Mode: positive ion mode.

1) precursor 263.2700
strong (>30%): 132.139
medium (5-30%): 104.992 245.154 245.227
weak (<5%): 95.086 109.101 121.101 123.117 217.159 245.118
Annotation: Tentative composition C14H35N2O2+. Elutes at 9.5 min.
Fragment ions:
  132.139: C7H18NO+

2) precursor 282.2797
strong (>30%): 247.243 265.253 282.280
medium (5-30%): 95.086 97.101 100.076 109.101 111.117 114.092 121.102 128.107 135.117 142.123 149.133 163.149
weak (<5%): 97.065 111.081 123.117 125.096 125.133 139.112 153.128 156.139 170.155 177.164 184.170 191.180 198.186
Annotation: A weak lead: FA 18:1 amide, C18H35NO, [M+H]+. Elutes at 9.5 min.
Fragment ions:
  95.086: C7H11+
  97.065: C6H9O+
  97.101: C7H13+
  100.076: C5H10NO+
  109.101: C8H13+
  111.081: C7H11O+
  111.117: C8H15+
  114.092: C6H12NO+
  121.102: C9H13+
  123.117: C9H15+
  125.096: C8H13O+
  125.133: C9H17+
  128.107: C7H14NO+
  135.117: C10H15+
  139.112: C9H15O+
  142.123: C8H16NO+
  149.133: C11H17+
  153.128: C10H17O+
  156.139: C9H18NO+
  170.155: C10H20NO+
  184.170: C11H22NO+ (C7H14 lost)
  198.186: C12H24NO+ (C6H12 lost)
  247.243: C18H31+ (H2O + NH3 lost)
  265.253: C18H33O+ (NH3 lost)
  282.280: C18H36NO+ (precursor)

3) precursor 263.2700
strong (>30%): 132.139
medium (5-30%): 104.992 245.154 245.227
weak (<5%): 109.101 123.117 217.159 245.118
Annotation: Tentative composition C14H35N2O2+. Elutes at 8.8 min.
Fragment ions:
  109.101: C8H13+
  132.139: C7H18NO+

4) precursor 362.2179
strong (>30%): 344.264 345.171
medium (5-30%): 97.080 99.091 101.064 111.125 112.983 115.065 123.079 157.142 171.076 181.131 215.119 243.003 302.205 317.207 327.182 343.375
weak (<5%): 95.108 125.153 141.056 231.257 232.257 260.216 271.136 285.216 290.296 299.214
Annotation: The ion is C17H32NO7+. A better scan would help confirm this. Elutes at 9.4 min.

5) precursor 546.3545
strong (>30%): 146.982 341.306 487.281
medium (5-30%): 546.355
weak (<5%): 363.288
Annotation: Probably LPC 18:0, C26H54NO7P, as [M+Na]+. Elutes at 8.8 min.
Fragment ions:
  146.982: C2H5NaO4P+
  341.306: C21H41O3+
  487.281: C23H45NaO7P+ (C3H9N lost)
  546.355: C26H54NNaO7P+ (precursor)

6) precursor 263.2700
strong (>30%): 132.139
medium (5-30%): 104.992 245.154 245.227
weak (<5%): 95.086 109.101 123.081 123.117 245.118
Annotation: Tentative composition C14H35N2O2+. Elutes at 9.9 min.
Fragment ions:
  95.086: C7H11+
  109.101: C8H13+
  132.139: C7H18NO+

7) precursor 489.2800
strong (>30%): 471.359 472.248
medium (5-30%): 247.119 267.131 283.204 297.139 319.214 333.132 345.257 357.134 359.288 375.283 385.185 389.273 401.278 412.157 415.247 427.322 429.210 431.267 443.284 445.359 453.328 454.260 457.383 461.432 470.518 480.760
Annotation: Tentative composition C26H42NaO7+. A better scan would help confirm this. Elutes at 9.5 min.

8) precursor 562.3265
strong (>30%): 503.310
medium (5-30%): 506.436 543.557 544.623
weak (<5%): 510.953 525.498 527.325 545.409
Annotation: The ion is C26H54KNO7P+. A better scan would help confirm this. Elutes at 9.2 min.

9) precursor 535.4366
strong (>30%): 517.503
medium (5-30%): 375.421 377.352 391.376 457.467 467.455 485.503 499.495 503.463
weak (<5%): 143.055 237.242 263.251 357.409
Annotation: Tentative composition C33H59O5+. A better scan would help confirm this. Some main peaks are unassigned, so the spectrum may be mixed. Elutes at 9.6 min.

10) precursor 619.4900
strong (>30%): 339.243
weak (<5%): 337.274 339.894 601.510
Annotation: Tentative composition C36H68NaO6+. A better scan would help confirm this. Elutes at 9.7 min.

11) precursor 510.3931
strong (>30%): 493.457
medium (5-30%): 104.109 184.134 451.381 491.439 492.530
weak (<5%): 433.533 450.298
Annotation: Tentative composition C26H57NO6P+. Some main peaks are unassigned, so the spectrum may be mixed. Elutes at 10.0 min.

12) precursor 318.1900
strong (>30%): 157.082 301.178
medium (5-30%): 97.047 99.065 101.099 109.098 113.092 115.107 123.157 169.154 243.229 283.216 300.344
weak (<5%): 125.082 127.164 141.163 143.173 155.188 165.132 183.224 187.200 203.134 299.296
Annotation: The ion is C15H28NO6+. A better scan would help confirm this. Some main peaks are unassigned, so the spectrum may be mixed. Elutes at 9.0 min.

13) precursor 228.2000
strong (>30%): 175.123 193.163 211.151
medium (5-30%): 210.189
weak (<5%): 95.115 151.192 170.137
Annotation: Neutral losses: H2O to 210.189, H2O + NH3 to 193.163. Elutes at 9.9 min.

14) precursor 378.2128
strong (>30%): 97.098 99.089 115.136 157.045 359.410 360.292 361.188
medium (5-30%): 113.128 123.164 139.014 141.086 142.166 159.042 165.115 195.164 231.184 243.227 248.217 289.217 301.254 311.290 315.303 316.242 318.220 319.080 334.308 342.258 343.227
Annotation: Neutral losses: NH3 to 361.188. Fragments with one fitting formula: 139.014 C5H3N2O3+. Elutes at 9.6 min.

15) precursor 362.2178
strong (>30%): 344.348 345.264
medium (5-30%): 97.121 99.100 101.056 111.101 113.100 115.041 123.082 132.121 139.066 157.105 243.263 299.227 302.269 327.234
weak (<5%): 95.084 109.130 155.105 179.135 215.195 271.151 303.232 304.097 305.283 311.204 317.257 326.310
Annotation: The ion is C17H32NO7+. A better scan would help confirm this. Elutes at 9.0 min.

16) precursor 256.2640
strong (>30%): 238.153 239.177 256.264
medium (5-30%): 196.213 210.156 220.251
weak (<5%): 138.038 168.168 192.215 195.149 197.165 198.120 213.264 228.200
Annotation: Tentative composition C16H34NO+. A better scan would help confirm this. Some main peaks are unassigned, so the spectrum may be mixed. Elutes at 9.4 min.

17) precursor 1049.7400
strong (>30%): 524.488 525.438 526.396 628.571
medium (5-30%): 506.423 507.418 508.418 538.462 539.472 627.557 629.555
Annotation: Tentative composition C52H109N2O14P2+. The selected precursor is its M+2 isotope peak. Elutes at 9.2 min.

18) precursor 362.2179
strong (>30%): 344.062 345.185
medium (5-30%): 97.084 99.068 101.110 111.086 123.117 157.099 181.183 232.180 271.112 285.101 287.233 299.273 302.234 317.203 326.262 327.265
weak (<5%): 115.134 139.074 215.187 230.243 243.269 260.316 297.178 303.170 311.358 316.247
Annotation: The ion is C17H32NO7+. A better scan would help confirm this. Elutes at 10.0 min.

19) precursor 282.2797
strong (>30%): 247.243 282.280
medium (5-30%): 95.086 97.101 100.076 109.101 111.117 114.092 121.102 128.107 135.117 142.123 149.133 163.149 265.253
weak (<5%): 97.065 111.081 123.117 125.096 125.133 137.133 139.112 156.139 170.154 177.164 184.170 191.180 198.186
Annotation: A weak lead: FA 18:1 amide, C18H35NO, [M+H]+. Elutes at 10.0 min.
Fragment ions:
  95.086: C7H11+
  97.065: C6H9O+
  97.101: C7H13+
  100.076: C5H10NO+
  109.101: C8H13+
  111.081: C7H11O+
  111.117: C8H15+
  114.092: C6H12NO+
  121.102: C9H13+
  123.117: C9H15+
  125.096: C8H13O+
  125.133: C9H17+
  128.107: C7H14NO+
  135.117: C10H15+
  137.133: C10H17+
  139.112: C9H15O+
  142.123: C8H16NO+
  149.133: C11H17+
  156.139: C9H18NO+
  170.154: C10H20NO+
  184.170: C11H22NO+ (C7H14 lost)
  198.186: C12H24NO+ (C6H12 lost)
  247.243: C18H31+ (H2O + NH3 lost)
  265.253: C18H33O+ (NH3 lost)
  282.280: C18H36NO+ (precursor)

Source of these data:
Mass spectrometer: LTQ Velos ETD
Study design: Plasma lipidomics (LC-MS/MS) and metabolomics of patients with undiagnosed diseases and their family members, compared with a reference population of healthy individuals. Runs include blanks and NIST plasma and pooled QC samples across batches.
Run type: pooled QC
Method: LC-MS/MS lipidomics, positive mode
Project: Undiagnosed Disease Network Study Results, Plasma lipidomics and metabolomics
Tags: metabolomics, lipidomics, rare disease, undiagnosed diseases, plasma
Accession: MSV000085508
